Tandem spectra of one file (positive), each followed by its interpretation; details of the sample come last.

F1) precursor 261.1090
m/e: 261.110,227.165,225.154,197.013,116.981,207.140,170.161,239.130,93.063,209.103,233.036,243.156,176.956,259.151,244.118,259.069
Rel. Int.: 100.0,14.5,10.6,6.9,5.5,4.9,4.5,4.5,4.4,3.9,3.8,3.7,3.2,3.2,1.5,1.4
Best ion formula, uncertain: C13H18NaO4+. This ion alone may not settle the call. tR 2.6 min.

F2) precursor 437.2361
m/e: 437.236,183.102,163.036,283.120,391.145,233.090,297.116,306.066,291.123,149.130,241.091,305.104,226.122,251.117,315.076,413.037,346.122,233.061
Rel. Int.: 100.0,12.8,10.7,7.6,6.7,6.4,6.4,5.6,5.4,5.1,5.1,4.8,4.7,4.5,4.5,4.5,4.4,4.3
Best ion formula, uncertain: C18H38NaO10+. This ion alone may not settle the call. tR 2.6 min.

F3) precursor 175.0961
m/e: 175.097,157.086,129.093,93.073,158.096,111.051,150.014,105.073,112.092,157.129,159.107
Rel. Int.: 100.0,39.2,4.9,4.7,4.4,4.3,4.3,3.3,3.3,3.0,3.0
Tentatively Suberic acid, O=C(O)CCCCCCC(=O)O (C8H14O4, [M+H]+). This scan alone may not settle the call. Estimated probability 0.56. tR 2.6 min.
Possible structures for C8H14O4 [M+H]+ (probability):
Suberic acid, O=C(O)CCCCCCC(=O)O (0.56)
none of these (0.44)

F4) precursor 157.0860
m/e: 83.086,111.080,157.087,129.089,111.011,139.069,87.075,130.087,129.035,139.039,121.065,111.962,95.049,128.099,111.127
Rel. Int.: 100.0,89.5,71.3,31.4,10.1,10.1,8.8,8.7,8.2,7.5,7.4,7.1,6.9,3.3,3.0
Ion C8H13O3+, likely [M+H]+ of C8H12O3; structure open. This scan alone may not settle the call. Estimated probability 0.71. tR 2.6 min.

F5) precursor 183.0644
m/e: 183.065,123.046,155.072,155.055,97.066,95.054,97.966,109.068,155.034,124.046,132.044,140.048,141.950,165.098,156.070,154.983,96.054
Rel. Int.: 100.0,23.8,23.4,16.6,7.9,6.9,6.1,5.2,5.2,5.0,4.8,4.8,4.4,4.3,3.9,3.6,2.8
Ion C9H11O4+, likely [M+H]+ of C9H10O4; structure open. tR 2.6 min.

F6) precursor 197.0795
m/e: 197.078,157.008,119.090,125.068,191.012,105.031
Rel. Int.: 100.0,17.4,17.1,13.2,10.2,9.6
Best ion formula, uncertain: C8H14NaO4+. This ion alone may not settle the call. tR 2.7 min.

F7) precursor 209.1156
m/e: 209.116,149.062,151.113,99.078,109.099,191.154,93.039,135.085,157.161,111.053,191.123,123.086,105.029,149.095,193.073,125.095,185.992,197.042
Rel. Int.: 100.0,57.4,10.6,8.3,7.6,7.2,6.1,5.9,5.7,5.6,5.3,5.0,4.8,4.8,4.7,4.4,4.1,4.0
Best ion formula, uncertain: C12H17O3+. This scan alone may not settle the call. tR 2.7 min.

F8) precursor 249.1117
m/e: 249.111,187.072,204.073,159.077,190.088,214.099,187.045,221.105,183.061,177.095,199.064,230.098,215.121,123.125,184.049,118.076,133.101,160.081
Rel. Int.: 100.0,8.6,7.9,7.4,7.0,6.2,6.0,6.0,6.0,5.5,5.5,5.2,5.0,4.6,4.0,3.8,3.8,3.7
Best ion formula, uncertain: C14H17O4+. This scan alone may not settle the call. tR 2.7 min.

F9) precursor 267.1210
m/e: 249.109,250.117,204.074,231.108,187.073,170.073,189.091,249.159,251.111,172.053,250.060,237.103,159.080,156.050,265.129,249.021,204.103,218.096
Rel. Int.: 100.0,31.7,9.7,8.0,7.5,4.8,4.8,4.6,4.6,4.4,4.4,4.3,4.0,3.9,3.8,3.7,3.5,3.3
Best ion formula, uncertain: C14H19O5+. Possibly formed in the source. tR 2.7 min.

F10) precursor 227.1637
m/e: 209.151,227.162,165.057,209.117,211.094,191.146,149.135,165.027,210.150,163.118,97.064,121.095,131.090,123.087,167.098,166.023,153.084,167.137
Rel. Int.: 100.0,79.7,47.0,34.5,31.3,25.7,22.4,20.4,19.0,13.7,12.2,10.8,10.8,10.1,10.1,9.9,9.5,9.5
The ion is C13H23O3+. This scan alone may not settle the call. tR 2.7 min.

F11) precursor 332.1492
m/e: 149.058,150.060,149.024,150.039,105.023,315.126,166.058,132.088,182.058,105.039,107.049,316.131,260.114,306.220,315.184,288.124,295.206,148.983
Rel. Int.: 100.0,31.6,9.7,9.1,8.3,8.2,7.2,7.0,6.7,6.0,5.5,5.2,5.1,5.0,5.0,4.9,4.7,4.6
Best ion formula, uncertain: C18H22NO5+. Estimated probability 0.60. tR 2.7 min.

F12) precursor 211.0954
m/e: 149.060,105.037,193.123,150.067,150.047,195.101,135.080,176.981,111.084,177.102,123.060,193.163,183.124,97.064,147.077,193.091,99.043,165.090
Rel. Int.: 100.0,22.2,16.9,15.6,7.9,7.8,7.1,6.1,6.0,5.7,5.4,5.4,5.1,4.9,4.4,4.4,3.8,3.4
Likely 2-(2-Hydroxyethoxy)ethyl benzoate, O=C(OCCOCCO)c1ccccc1 (C11H14O4, [M+H]+). This scan alone may not settle the call. Estimated probability 0.71. tR 2.7 min.
Possible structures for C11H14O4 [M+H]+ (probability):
2-(2-Hydroxyethoxy)ethyl benzoate, O=C(OCCOCCO)c1ccccc1 (0.71)
none of these (0.29)

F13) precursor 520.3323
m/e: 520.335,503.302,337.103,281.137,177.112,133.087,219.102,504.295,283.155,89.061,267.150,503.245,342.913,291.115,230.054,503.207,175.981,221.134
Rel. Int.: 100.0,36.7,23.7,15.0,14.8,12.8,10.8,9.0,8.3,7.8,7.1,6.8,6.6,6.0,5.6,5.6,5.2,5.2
Best ion formula, uncertain: C22H50NO12+. Estimated probability 0.75. tR 2.8 min.

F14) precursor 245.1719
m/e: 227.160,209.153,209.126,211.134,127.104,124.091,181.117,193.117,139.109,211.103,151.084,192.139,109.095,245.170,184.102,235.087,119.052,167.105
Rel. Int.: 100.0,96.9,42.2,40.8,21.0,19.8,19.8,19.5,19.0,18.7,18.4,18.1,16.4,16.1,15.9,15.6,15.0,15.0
Best ion formula, uncertain: C13H25O4+. This ion alone may not settle the call. tR 2.8 min.

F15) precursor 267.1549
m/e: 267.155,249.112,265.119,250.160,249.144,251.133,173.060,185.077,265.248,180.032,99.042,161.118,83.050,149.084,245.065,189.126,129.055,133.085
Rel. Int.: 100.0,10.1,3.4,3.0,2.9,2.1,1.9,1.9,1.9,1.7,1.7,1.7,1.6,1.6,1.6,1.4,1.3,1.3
Best ion formula, uncertain: C13H24NaO4+. This scan alone may not settle the call. tR 2.8 min.

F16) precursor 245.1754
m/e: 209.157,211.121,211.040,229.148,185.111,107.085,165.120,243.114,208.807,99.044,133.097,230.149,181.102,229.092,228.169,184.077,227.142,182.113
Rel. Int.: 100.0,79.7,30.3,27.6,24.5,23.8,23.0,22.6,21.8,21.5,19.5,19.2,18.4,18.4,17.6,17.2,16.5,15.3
Best ion formula, uncertain: C13H25O4+. This ion alone may not settle the call. Some main peaks are unassigned, so the spectrum may be mixed. tR 2.8 min.

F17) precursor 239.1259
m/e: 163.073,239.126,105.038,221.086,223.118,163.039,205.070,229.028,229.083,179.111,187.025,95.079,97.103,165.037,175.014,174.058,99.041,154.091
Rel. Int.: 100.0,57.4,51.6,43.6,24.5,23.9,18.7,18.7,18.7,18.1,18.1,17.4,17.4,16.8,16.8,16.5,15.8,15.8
The ion is C13H19O4+. This scan alone may not settle the call. Some main peaks are unassigned, so the spectrum may be mixed. tR 2.8 min.

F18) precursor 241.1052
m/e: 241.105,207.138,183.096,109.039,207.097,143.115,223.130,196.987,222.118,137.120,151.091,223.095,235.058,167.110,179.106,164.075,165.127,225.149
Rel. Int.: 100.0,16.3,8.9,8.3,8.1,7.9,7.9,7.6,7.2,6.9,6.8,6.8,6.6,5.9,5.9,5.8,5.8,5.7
The ion is C10H18NaO5+. This ion alone may not settle the call. tR 2.8 min.

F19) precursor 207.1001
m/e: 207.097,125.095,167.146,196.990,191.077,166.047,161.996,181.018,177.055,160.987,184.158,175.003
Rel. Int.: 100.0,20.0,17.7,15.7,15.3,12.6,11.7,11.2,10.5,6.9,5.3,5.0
Best ion formula, uncertain: C10H16NaO3+. This ion alone may not settle the call. tR 2.9 min.

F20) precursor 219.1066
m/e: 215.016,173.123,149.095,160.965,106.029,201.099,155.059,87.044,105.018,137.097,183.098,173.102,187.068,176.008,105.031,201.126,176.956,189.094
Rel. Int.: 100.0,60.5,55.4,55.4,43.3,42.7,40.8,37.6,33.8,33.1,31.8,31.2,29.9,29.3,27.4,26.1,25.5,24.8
Mass differences fit CH2O2 to 173.102. Fragments with one fitting formula: 87.044 C4H7O2+. tR 2.9 min.

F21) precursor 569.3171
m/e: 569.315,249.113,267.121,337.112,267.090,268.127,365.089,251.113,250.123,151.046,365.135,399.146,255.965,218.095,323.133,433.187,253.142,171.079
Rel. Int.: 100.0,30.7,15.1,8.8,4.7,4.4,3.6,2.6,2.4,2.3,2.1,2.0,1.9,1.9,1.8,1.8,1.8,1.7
Tentatively dodecaethylene glycol, OCCOCCOCCOCCOCCOCCOCCOCCOCCOCCOCCOCCO or a related isomer (C24H50O13, [M+Na]+). This ion alone may not settle the call. Estimated probability 0.60. tR 2.9 min.

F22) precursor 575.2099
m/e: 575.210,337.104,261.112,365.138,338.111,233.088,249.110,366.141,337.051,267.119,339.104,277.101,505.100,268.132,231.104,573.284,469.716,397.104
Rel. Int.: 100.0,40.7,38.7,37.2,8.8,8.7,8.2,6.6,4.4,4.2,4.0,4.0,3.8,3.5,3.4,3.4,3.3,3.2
Best ion formula, uncertain: C27H36NaO12+. This scan alone may not settle the call. Estimated probability 0.78. tR 2.9 min.

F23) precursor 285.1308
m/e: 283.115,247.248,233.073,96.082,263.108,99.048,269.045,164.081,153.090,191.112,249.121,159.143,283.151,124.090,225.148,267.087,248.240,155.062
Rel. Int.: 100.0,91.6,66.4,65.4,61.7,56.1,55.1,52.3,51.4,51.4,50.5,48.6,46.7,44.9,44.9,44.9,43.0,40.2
Mass differences fit C5H8O4 to 153.090. Fragments with one fitting formula: 96.082 C6H10N+. tR 2.9 min.

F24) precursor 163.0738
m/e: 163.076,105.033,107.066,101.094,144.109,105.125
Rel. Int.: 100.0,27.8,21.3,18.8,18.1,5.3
Best ion formula, uncertain: C10H11O2+. tR 2.9 min.

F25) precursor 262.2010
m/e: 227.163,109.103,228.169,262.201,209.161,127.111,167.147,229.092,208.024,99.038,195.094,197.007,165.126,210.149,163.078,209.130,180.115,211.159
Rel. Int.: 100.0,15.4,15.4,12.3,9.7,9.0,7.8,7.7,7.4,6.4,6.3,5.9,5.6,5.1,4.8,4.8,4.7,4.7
Candidate ion formulas, none certain: C13H28NO4+ (score 0.23, explains 43%). Mass differences fit H2O + NH3 to 227.163. tR 2.9 min.

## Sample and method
Source given for the study: environmental samples
Mass spectrometer: maXis
Method: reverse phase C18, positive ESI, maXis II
Treatment: cadaver decomposition
Setting: temperate forest facility
Material: soil swab near human cadaver
Project: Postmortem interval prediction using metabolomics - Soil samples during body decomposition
